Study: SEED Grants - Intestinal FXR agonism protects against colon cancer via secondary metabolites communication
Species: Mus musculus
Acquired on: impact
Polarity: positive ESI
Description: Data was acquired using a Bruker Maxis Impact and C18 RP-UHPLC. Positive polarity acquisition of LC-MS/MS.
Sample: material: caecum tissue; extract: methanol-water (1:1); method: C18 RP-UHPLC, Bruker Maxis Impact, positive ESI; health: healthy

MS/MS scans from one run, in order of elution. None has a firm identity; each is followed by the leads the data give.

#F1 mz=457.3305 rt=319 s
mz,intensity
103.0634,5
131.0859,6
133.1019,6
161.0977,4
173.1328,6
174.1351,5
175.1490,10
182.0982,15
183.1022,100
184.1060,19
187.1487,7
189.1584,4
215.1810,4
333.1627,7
Best ion formula, uncertain: C29H45O4+.

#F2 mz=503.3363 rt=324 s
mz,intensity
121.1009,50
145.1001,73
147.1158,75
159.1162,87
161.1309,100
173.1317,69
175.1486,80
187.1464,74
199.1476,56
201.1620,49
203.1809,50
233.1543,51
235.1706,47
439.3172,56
Composition C30H47O6+; not identified further.

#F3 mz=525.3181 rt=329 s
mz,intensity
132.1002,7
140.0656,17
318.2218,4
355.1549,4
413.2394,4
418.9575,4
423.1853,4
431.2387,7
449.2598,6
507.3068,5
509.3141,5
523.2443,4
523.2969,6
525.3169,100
Precursor loses H2O to 507.3068.

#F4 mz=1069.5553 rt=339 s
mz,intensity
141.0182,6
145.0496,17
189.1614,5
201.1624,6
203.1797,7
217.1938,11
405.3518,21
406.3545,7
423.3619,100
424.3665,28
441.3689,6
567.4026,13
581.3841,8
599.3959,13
Likely Soyasaponin bg, CC1=C(O)C(=O)CC(OC2CC(C)(C)CC3C4=CCC5C6(C)CCC(OC7OC(C(=O)O)C(O)C(O)C7OC7OC(CO)C(O)C(O)C7OC7OC(C)C(O)C(O)C7O)C(C)(CO)C6CCC5(C)C4(C)CCC23C)O1 or a close isomer (C54H84O21, [M+H]+). Estimated probability 0.71.
Possible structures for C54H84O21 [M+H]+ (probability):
  Soyasaponin bg, CC1=C(O)C(=O)CC(OC2CC(C)(C)CC3C4=CCC5C6(C)CCC(OC7OC(C(=O)O)C(O)C(O)C7OC7OC(CO)C(O)C(O)C7OC7OC(C)C(O)C(O)C7O)C(C)(CO)C6CCC5(C)C4(C)CCC23C)O1 (0.71)
  none of these (0.29)
Peak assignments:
  m/z 423.3619 C30H47O+
  m/z 405.3518 C30H45+
  m/z 217.1938 C16H25+
  m/z 203.1797 C15H23+
  m/z 145.0496 C6H9O4+
  m/z 141.0182 C6H5O4+

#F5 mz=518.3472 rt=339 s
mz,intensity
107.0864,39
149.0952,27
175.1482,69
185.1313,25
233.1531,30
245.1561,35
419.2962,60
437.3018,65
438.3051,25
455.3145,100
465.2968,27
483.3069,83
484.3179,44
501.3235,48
Composition C30H48NO6+; not identified further. A better scan would help confirm this.

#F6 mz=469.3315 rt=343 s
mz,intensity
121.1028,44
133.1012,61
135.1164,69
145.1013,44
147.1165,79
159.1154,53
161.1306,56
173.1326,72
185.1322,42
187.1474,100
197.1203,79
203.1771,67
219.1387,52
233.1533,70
Composition C30H45O4+; not identified further. Another ion of the same compound would help confirm this.

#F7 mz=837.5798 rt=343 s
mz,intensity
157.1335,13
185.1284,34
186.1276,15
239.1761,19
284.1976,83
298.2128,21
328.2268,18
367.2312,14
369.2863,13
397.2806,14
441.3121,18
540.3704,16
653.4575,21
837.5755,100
Best ion formula, uncertain: C42H77N8O9+. Estimated probability 0.52.
Possible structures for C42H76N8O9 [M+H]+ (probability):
  CCC(C)C(N)C(=O)NC(C(=O)NC(C)C(=O)NC(CC(C)C)C(=O)NC(CC(C)C)C(=O)NC(CC(C)C)C(=O)NC(C(=O)N1CCCC1C(=O)O)C(C)C)C(C)C (0.16)
  none of these (0.84)
Peak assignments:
  m/z 837.5755 C42H77N8O9+ precursor
  m/z 653.4575 C33H61N6O7+ (loss of C9H16N2O2)
  m/z 540.3704 C22H50N7O8+
  m/z 441.3121 C16H41N8O6+
  m/z 369.2863 C19H37N4O3+
  m/z 367.2312 C17H35O8+
  m/z 328.2268 C21H30NO2+
  m/z 298.2128 C15H28N3O3+
  m/z 186.1276 C13H16N+
  m/z 185.1284 C9H17N2O2+
  m/z 157.1335 C8H17N2O+

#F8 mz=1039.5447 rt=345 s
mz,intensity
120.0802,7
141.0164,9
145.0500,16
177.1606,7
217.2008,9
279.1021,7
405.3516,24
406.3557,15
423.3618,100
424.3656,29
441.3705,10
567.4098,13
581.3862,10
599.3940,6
By mass alone: 120.0802 C8H10N+.

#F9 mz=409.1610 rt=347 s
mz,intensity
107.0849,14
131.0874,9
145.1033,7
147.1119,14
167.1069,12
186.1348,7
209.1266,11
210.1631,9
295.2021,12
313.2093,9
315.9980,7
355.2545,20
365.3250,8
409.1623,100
Best ion formula, uncertain: C22H26NaO6+. A better scan would help confirm this.

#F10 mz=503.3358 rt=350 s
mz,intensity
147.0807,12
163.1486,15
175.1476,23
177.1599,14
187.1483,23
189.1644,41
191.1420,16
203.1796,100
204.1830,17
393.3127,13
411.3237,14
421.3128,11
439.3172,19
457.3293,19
Tentatively Medicagenic acid, CC1(C)CCC2(C(=O)O)CCC3(C)C(=CCC4C5(C)CC(O)C(O)C(C)(C(=O)O)C5CCC43C)C2C1 (C30H46O6, [M+H]+). Likely class: Prenol lipids. Estimated probability 0.68.
Possible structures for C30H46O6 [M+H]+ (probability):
  Medicagenic acid, CC1(C)CCC2(C(=O)O)CCC3(C)C(=CCC4C5(C)CC(O)C(O)C(C)(C(=O)O)C5CCC43C)C2C1 (0.68)
  none of these (0.32)
Peak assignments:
  m/z 457.3293 C29H45O4+ (loss of CH2O2)
  m/z 411.3237 C28H43O2+ (loss of C2H4O4)
  m/z 203.1796 C15H23+
  m/z 191.1420 C13H19O+
  m/z 189.1644 C14H21+
  m/z 187.1483 C14H19+
  m/z 175.1476 C13H19+
  m/z 163.1486 C12H19+
  m/z 147.0807 C10H11O+

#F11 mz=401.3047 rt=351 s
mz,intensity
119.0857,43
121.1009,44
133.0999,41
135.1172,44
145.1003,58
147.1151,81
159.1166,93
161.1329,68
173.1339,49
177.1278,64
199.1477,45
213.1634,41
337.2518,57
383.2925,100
Tentatively CCOC(=O)CCC(C)C1CCC2C3C(O)C(O)C4CC(O)CCC4(C)C3CCC12C (C26H44O5, [M+H-2H2O]+). Likely class: Steroids and steroid derivatives. Estimated probability 0.55.
Possible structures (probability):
  CCOC(=O)CCC(C)C1CCC2C3C(O)C(O)C4CC(O)CCC4(C)C3CCC12C as [M+H-2H2O]+ (0.55)
  CCOC(=O)CCC(C)C1CCC2C3C=CC4=CC(O)CCC4(C)C3CCC12C as [M+H]+ (0.04)
  none of these (0.41)
Peak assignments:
  m/z 383.2925 C26H39O2+ (loss of H2O)
  m/z 337.2518 C24H33O+ (loss of C2H8O2)
  m/z 213.1634 C16H21+ (loss of C10H20O3)
  m/z 199.1477 C15H19+
  m/z 177.1278 C12H17O+
  m/z 161.1329 C12H17+
  m/z 159.1166 C12H15+
  m/z 145.1003 C11H13+
  m/z 135.1172 C10H15+
  m/z 121.1009 C9H13+
  m/z 119.0857 C9H11+

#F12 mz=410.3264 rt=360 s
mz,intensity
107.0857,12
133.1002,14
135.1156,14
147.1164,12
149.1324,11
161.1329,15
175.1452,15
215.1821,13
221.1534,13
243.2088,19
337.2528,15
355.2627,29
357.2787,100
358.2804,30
Likely ChenoDeoxyCholic acid, CC(CCC(=O)O)C1CCC2C3C(O)CC4CC(O)CCC4(C)C3CCC12C or a close isomer (C24H40O4, [M+NH4]+). Likely class: Steroids and steroid derivatives. Estimated probability 0.79.
Possible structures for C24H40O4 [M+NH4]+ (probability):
  Deoxycholic acid, CC(CCC(=O)O)C1CCC2C3CCC4CC(O)CCC4(C)C3CC(O)C12C (0.30)
  ChenoDeoxyCholic acid, CC(CCC(=O)O)C1CCC2C3C(O)CC4CC(O)CCC4(C)C3CCC12C (0.09)
  Hyodeoxycholic acid, CC(CCC(=O)O)C1CCC2C3CC(O)C4CC(O)CCC4(C)C3CCC12C (0.09)
  CC(CCC(=O)O)C1CCC2C3CCC4CC(O)CCC4(C)C3C(O)CC12C (0.05)
  none of these (0.47)
Peak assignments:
  m/z 357.2787 C24H37O2+ (loss of 2 H2O + NH3)
  m/z 221.1534 C14H21O2+ (loss of C10H23NO2)
  m/z 161.1329 C12H17+
  m/z 149.1324 C11H17+
  m/z 147.1164 C11H15+
  m/z 135.1156 C10H15+
  m/z 133.1002 C10H13+
  m/z 107.0857 C8H11+

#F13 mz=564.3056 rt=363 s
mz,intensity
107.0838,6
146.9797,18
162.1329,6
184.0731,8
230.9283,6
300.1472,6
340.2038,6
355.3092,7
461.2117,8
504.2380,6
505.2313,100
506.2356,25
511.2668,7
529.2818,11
Tentatively the lipid LPC 20:5 (C28H48NO7P, [M+Na]+). Estimated probability 0.53.
Peak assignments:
  m/z 505.2313 C25H39NaO7P+ (loss of C3H9N)
  m/z 340.2038 C18H31NO3P+

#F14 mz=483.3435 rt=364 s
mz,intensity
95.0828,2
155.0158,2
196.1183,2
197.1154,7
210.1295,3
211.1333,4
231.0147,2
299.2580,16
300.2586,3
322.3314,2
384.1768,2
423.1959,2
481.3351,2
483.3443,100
Best ion formula, uncertain: C29H48NaO4+. A better scan would help confirm this. Estimated probability 0.79.
Possible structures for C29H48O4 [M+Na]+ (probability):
  Lexacalcitol, C=C1C(=CC=C2CCCC3(C)C2CCC3C(C)OCCCC(O)(CC)CC)CC(O)CC1O (0.16)
  none of these (0.84)
Peak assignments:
  m/z 483.3443 C29H48NaO4+ precursor
  m/z 299.2580 C18H35O3+ (loss of C11H13NaO)
  m/z 211.1333 C12H19O3+
  m/z 197.1154 C9H18NaO3+

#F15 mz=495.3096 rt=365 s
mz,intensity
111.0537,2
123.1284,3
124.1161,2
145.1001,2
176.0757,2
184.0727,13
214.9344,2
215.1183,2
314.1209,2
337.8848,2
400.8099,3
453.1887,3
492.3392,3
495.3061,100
Not annotated.

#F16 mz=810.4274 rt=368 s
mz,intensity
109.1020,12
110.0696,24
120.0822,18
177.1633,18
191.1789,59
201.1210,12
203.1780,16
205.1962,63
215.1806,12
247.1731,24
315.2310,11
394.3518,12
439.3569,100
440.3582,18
Best ion formula, uncertain: C41H64NO15+. A better scan would help confirm this.

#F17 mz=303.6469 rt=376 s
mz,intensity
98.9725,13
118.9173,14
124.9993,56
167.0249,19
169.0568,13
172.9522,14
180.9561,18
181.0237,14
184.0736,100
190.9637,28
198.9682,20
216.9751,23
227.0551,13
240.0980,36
Unassigned.

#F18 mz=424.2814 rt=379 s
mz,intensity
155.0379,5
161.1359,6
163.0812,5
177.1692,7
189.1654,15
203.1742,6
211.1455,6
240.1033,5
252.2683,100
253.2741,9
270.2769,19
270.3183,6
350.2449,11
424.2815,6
Best ion formula, uncertain: C20H43NO6P+. Estimated probability 0.79.
Peak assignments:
  m/z 424.2815 C20H43NO6P+ precursor
  m/z 350.2449 C17H37NO4P+ (loss of C3H6O2)
  m/z 252.2683 C17H34N+ (loss of C3H9O6P)
  m/z 211.1455 C9H24O3P+

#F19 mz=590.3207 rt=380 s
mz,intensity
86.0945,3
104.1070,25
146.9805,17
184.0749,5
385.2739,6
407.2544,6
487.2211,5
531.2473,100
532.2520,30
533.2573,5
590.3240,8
Tentatively the lipid LPC 22:6 (C30H50NO7P, [M+Na]+). Estimated probability 0.63.
Peak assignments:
  m/z 590.3240 C30H50NNaO7P+ precursor
  m/z 531.2473 C27H41NaO7P+ (loss of C3H9N)
  m/z 487.2211 C25H37NaO6P+ (loss of C5H13NO)
  m/z 385.2739 C25H37O3+
  m/z 184.0749 C12H10NO+
  m/z 104.1070 C5H14NO+

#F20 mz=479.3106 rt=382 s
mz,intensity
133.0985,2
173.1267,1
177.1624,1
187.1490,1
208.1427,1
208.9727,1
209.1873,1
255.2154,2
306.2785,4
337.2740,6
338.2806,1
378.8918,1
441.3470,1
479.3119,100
Best ion formula, uncertain: C29H44NaO4+. A better scan would help confirm this.

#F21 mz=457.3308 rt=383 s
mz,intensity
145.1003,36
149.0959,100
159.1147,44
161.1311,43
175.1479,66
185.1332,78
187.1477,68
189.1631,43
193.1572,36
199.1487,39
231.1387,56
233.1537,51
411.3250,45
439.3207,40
Likely formula C29H44O4 ([M+H]+, ion C29H45O4+). Estimated probability 0.84.
Possible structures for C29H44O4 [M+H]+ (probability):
  30-Norhederagenin, C=C1CCC2(C(=O)O)CCC3(C)C(=CCC4C5(C)CCC(O)C(C)(CO)C5CCC43C)C2C1 (0.11)
  CC(C)=CCCC1=C2C(CC3(C)C2CC(O)C2C4(C)CCC(O)C(C)C4CCC23C)OC1=O (0.04)
  none of these (0.85)
Peak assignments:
  m/z 439.3207 C29H43O3+ (loss of H2O)
  m/z 411.3250 C28H43O2+ (loss of CH2O2)
  m/z 233.1537 C15H21O2+
  m/z 199.1487 C15H19+
  m/z 189.1631 C14H21+
  m/z 187.1477 C14H19+
  m/z 175.1479 C13H19+
  m/z 149.0959 C10H13O+
  m/z 145.1003 C11H13+

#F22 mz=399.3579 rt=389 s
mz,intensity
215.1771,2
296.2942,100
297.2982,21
Likely pendecamaine, CCCCCCCCCCCCCCCC(=O)NCCC[N+](C)(C)CC(=O)[O-] or a close isomer (C23H46N2O3, [M+H]+). Likely class: Carboxylic acids and derivatives. Estimated probability 0.79.
Possible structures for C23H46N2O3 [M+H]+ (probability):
  pendecamaine, CCCCCCCCCCCCCCCC(=O)NCCC[N+](C)(C)CC(=O)[O-] (0.79)
  none of these (0.21)
Peak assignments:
  m/z 296.2942 C19H38NO+ (loss of C4H9NO2)

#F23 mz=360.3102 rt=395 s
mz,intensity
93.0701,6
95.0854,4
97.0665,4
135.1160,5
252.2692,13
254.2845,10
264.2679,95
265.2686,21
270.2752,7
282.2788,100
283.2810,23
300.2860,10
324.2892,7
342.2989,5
Tentatively the lipid Cer 20:0;O3 (C20H41NO4, [M+H]+). Estimated probability 0.68.
Peak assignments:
  m/z 342.2989 C20H40NO3+ (loss of H2O)
  m/z 324.2892 C20H38NO2+ (loss of 2 H2O)
  m/z 282.2788 C18H36NO+ (loss of C2H6O3)
  m/z 264.2679 C18H34N+ (loss of C2H8O4)
  m/z 254.2845 C17H36N+ (loss of C3H6O4)
  m/z 135.1160 C10H15+
  m/z 95.0854 C7H11+
  m/z 93.0701 C7H9+

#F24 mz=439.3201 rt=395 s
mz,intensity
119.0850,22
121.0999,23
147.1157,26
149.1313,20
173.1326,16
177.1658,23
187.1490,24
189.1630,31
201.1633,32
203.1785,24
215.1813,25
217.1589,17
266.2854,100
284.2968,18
Best ion formula, uncertain: C29H43O3+.

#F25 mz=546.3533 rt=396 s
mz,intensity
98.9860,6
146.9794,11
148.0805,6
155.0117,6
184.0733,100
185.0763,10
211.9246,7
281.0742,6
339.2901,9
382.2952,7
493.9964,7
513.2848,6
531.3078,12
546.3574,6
Tentatively the lipid LPC 20:3 (C28H52NO7P, [M+H]+). A better scan would help confirm this. Estimated probability 0.59.
Peak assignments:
  m/z 546.3574 C28H53NO7P+ precursor
  m/z 382.2952 C22H40NO4+ (loss of C6H13O3P)
  m/z 184.0733 C5H15NO4P+

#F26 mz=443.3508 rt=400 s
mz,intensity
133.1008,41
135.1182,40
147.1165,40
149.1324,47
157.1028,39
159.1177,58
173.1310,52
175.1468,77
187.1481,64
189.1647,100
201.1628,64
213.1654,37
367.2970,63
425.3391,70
Composition C29H47O3+; not identified further. A better scan would help confirm this.

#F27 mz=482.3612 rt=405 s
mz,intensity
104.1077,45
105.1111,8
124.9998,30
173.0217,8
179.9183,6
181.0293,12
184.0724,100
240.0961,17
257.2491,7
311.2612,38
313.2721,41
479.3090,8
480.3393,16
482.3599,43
Likely the lipid LPC O-16:0 (C24H52NO6P, [M+H]+). A better scan would help confirm this. Estimated probability 0.83.
Peak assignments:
  m/z 482.3599 C24H53NO6P+ precursor
  m/z 313.2721 C19H37O3+ (loss of C5H16NO3P)
  m/z 184.0724 C5H15NO4P+
  m/z 124.9998 C2H6O4P+
  m/z 104.1077 C5H14NO+

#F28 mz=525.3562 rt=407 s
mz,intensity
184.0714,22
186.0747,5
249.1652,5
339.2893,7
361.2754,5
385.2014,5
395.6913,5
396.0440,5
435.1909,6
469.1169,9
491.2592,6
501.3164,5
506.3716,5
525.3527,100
No confident match or formula.

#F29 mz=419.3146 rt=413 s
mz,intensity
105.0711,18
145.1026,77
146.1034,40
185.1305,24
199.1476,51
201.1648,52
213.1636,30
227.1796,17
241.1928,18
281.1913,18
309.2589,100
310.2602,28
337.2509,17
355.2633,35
Likely formula C26H42O4 ([M+H]+, ion C26H43O4+).
